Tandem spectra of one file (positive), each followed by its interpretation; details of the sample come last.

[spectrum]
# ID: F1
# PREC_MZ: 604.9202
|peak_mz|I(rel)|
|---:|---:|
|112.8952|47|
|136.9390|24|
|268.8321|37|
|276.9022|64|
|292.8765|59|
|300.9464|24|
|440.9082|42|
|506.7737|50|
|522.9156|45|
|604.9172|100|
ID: Likely inorganic or metal-containing ion. RT 0.4 min.

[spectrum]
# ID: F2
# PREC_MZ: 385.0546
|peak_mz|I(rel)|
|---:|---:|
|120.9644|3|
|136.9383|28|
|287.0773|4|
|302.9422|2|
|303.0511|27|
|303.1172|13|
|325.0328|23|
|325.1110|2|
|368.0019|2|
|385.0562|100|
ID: Neutral losses: C2H4O2 to 325.0328, H3PO4 to 287.0773. RT 0.5 min.

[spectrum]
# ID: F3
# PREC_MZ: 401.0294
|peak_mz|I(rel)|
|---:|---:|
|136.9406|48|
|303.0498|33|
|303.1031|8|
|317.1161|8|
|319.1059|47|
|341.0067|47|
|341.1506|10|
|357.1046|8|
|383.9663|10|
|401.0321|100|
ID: Neutral losses: C2H4O2 to 341.0067, H3PO4 to 303.0498. RT 0.5 min.

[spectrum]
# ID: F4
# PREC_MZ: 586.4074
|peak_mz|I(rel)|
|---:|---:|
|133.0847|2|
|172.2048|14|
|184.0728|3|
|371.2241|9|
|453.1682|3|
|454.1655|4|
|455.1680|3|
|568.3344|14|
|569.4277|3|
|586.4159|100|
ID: By mass alone: 172.2048 C11H26N+. RT 0.6 min.

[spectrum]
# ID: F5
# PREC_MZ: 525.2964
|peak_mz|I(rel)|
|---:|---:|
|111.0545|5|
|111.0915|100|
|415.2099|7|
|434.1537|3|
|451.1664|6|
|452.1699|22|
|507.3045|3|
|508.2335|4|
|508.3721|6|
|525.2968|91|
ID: Candidate ion formulas, none certain: C30H41N2O6+ (45% of fragment height). By mass alone: 111.0915 C6H11N2+. RT 0.7 min.

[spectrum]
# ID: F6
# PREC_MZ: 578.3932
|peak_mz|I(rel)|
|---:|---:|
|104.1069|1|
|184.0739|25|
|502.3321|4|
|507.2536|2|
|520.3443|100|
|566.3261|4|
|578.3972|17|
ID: Candidate ion formulas, none certain: C29H56NO10+ (85% of fragment height). RT 1.2 min.

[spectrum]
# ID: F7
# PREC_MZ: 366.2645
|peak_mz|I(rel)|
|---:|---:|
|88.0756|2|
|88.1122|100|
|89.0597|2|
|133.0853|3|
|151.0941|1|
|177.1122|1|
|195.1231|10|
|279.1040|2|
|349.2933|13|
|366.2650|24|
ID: Tentative composition C21H36NO4+. RT 1.5 min.
Fragment ions: 366.2650 precursor; 88.1122 C5H14N+

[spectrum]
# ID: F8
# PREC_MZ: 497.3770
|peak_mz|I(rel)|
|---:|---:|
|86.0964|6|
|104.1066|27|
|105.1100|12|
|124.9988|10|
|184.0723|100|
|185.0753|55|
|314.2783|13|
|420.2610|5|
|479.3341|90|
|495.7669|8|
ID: By mass alone: 104.1066 C5H14NO+, 86.0964 C5H12N+. Often a marker: 104.1066 (choline); isomers are possible. RT 1.6 min.

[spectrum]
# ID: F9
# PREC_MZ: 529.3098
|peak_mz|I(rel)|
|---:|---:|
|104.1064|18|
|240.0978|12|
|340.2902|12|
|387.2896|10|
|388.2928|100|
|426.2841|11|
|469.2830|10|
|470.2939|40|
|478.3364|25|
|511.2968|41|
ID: Neutral losses: H2O to 511.2968. By mass alone: 104.1064 C5H14NO+. Often a marker: 104.1064 (choline); isomers are possible. RT 1.7 min.

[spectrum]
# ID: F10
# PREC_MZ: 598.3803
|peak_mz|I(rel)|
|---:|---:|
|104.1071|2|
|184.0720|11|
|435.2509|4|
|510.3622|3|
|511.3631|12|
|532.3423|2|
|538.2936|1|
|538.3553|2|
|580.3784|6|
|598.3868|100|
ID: Neutral losses: C2H4O2 to 538.3553. By mass alone: 104.1071 C5H14NO+. Often a marker: 104.1071 (choline); isomers are possible. RT 2.1 min.

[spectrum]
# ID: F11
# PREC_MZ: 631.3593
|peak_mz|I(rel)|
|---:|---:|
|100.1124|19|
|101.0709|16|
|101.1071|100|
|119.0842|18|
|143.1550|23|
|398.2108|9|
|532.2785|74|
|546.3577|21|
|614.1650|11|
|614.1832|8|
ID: By mass alone: 143.1550 C8H19N2+, 101.1071 C5H13N2+, 101.0709 C4H9N2O+, 100.1124 C6H14N+. RT 2.2 min.

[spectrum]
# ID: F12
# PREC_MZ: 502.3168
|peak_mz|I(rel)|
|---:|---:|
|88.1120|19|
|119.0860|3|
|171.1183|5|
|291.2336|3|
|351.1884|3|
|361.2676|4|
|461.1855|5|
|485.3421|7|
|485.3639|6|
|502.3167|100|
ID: By mass alone: 119.0860 C9H11+, 88.1120 C5H14N+. RT 3.0 min.

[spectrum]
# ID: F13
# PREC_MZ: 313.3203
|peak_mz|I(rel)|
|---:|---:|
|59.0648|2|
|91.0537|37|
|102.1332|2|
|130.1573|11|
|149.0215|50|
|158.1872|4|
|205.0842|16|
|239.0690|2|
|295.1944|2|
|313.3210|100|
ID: Tentative composition C19H41N2O+. RT 3.0 min.

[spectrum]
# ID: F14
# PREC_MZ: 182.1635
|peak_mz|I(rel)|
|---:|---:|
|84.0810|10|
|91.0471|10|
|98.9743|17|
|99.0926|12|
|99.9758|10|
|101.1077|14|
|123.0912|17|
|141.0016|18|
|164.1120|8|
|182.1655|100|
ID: By mass alone: 101.1077 C5H13N2+, 84.0810 C5H10N+. Often a marker: 84.0810 (lysine or pipecolate immonium); isomers are possible. RT 3.1 min.

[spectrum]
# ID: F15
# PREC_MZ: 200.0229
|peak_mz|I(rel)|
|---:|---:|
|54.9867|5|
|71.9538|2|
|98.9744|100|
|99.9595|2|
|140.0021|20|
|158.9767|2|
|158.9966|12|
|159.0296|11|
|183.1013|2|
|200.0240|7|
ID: Probably not a sample metabolite as such: calcium adduct ion, CaC6H10NO4+. RT 3.1 min.

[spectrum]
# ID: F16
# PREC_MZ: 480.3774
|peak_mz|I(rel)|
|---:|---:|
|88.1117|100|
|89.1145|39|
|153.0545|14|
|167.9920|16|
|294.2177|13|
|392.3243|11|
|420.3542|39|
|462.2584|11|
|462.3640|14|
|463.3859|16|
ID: Neutral losses: H2O to 462.3640, C2H4O2 to 420.3542. By mass alone: 88.1117 C5H14N+. RT 4.2 min.

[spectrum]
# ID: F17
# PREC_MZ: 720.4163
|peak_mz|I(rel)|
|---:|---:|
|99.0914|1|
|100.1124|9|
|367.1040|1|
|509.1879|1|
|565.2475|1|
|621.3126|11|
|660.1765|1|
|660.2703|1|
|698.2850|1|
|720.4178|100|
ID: By mass alone: 100.1124 C6H14N+, 99.0914 C5H11N2+. RT 4.8 min.

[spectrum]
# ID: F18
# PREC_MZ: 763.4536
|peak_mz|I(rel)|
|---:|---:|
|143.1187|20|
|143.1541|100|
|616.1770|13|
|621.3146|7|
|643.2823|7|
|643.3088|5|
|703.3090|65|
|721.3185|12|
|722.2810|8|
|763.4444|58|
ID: By mass alone: 143.1541 C8H19N2+, 143.1187 C7H15N2O+. RT 4.8 min.

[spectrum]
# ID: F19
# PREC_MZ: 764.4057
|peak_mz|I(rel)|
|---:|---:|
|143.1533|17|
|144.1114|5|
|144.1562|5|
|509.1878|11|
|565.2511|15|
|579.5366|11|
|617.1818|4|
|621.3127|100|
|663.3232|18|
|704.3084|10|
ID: By mass alone: 144.1114 C6H14N3O+, 143.1533 C8H19N2+. RT 4.8 min.

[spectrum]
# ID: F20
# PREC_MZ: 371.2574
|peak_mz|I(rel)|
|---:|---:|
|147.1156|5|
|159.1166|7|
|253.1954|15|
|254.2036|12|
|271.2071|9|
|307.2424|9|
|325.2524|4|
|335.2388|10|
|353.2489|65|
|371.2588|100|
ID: Tentative composition C24H35O3+. This scan alone may not settle the call. RT 4.9 min.
Fragment ions: 371.2588 precursor; 353.2489 C24H33O2+ (loss of H2O); 335.2388 C24H31O+ (loss of 2 H2O); 325.2524 C23H33O+ (loss of CH2O2); 307.2424 C23H31+ (loss of CH2O2 + H2O); 271.2071 C19H27O+ (loss of C5H8O2); 253.1954 C19H25+ (loss of C5H10O3); 159.1166 C12H15+; 147.1156 C11H15+

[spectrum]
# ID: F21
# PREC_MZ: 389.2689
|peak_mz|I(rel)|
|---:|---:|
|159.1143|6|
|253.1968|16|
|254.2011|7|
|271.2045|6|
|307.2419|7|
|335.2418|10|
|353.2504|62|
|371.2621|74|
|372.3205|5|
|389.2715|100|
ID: Composition C24H37O4+; not identified further. This scan alone may not settle the call. RT 4.9 min.

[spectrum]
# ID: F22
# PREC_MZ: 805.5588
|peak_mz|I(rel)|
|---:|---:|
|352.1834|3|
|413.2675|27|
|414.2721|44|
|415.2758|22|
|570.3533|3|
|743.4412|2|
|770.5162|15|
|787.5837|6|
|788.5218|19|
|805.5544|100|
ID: Neutral losses: NH3 to 788.5218, H2O + NH3 to 770.5162. RT 5.1 min.

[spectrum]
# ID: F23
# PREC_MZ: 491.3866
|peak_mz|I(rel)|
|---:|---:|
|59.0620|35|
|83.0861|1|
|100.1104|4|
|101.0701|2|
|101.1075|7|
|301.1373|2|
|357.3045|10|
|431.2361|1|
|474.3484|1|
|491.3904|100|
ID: By mass alone: 101.1075 C5H13N2+, 101.0701 C4H9N2O+. RT 5.2 min.

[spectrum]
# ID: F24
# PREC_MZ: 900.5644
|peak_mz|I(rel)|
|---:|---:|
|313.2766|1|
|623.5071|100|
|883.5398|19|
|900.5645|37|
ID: C47H83NO13P+; most likely C47H79O13P as [M+NH4]+. No structure assigned. Class: Glycerophospholipids. RT 5.3 min.
Fragment ions: 900.5645 precursor; 883.5398 C47H80O13P+ (loss of NH3)

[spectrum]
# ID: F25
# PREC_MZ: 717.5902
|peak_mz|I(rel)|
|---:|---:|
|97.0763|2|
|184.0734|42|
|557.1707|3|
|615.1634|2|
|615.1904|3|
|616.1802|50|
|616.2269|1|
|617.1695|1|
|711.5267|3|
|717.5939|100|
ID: Tentative composition C40H82N2O6P+. RT 5.5 min.

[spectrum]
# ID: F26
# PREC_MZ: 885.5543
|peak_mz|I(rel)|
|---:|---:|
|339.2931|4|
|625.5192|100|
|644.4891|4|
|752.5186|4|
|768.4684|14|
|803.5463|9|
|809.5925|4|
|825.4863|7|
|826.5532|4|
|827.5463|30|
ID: C47H82O13P+; most likely C47H81O13P as [M+H]+. No structure assigned. RT 5.5 min.
Fragment ions: 825.4863 C44H74O12P+ (loss of C3H8O)

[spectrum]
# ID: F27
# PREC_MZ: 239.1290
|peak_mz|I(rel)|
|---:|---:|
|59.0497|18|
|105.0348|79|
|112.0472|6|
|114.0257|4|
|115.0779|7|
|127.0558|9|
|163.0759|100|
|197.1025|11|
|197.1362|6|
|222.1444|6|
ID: Candidate ion formulas, none certain: C13H19O4+ (49% of fragment height). Top candidate: [M+H]+ of C13H18O4. Assuming C13H19O4+: fragments: 163.0759 C10H11O2+, 105.0348 C7H5O+, 59.0497 C3H7O+. RT 5.6 min.

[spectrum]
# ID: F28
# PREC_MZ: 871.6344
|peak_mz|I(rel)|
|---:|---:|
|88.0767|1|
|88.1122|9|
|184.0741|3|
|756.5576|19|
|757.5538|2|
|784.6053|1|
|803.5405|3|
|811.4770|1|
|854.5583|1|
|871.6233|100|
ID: By mass alone: 88.1122 C5H14N+, 88.0767 C4H10NO+. RT 5.7 min.

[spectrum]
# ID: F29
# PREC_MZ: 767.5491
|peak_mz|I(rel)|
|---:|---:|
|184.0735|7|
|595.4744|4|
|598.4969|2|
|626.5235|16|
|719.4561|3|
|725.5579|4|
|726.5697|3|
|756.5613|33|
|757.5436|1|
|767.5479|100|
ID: Tentative composition C43H77NO8P+. The selected precursor is its M+1 isotope peak. RT 5.8 min.

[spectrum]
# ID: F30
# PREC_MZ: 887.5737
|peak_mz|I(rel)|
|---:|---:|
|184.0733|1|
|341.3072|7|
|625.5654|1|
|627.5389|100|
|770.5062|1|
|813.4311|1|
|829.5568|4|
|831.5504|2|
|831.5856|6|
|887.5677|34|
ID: A weak lead: PI 38:4, C47H83O13P, [M+H]+. RT 6.1 min.
Fragment ions: 887.5677 precursor; 627.5389 C41H71O4+; 341.3072 C21H41O3+

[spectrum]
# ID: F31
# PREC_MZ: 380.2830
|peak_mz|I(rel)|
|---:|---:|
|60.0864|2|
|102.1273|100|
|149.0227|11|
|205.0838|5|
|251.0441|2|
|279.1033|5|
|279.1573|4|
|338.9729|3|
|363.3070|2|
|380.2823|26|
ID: Candidate ion formulas, none certain: C22H38NO4+ (64% of fragment height). Top candidate: [M+H]+ of C22H37NO4. Assuming C22H38NO4+: assigned ions: 205.0838 C12H13O3+, 149.0227 C8H5O3+, 102.1273 C6H16N+. RT 7.0 min.

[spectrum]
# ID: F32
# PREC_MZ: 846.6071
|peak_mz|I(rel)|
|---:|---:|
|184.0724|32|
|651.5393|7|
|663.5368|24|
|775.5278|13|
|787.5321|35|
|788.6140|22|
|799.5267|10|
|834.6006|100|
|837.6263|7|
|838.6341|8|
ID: Tentative composition C47H86NNaO8P+. RT 7.1 min.
Fragment ions: 775.5278 C43H77NaO8P+ (loss of C4H9N)

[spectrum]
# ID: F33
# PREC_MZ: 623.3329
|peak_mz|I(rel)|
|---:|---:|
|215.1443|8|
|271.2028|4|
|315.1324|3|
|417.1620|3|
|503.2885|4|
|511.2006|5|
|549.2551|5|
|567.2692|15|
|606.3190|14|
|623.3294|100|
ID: Tentative composition C33H53O7P2+. This ion alone may not settle the call. RT 7.4 min.
Fragment ions: 549.2551 C29H43O6P2+ (loss of C4H10O); 511.2006 C25H37O7P2+ (loss of C8H16); 417.1620 C19H31O6P2+; 271.2028 C19H27O+; 215.1443 C15H19O+

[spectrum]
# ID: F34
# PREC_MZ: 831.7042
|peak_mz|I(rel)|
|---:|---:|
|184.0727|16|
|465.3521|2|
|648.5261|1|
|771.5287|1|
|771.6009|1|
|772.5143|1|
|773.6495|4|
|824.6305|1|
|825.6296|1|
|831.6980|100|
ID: Probably SM 42:1;O3, C47H95N2O7P, as [M+H]+. This scan alone may not settle the call. RT 7.5 min.
Fragment ions: 831.6980 precursor; 773.6495 C44H90N2O6P+ (loss of C3H6O); 184.0727 C5H15NO4P+

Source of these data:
Sample origin: Mus musculus
Run details: material: plasma; strain: C57BL/6; treatment: high-fat diet, diet reversed to control; time: 24 weeks of age
Project: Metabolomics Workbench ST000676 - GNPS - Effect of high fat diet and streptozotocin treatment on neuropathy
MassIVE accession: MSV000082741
